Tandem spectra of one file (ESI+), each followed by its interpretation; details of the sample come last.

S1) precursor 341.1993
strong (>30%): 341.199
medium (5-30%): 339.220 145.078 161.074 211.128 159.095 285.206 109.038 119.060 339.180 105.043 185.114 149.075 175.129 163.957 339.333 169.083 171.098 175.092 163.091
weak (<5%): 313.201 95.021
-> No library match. Formula: undetermined. Elutes at 468 s.

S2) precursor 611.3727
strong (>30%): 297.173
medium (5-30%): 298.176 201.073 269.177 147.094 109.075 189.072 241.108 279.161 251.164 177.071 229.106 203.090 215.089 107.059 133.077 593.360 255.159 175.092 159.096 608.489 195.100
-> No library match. Formula: undetermined. Elutes at 465 s.

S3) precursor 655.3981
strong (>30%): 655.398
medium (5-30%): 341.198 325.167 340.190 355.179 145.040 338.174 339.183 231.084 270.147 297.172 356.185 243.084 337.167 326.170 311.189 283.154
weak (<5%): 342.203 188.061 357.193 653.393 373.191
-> The ion is C40H56NaO6+. A better scan would help confirm this. Elutes at 462 s.

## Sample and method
Organism or sample type: Sarcophyton glaucum
Acquired on: maXis
Extract: dichloromethane-methanol (1:1)
Latitude and longitude as deposited: 7.21 N, 134.38 E
Setting: Neco Channel
Method: C18 reverse phase, ESI positive, maXis
Material: soft coral crude extract
Strain: S. glaucum clade D
Title: Sarcophyton coral samples from Palau
Repository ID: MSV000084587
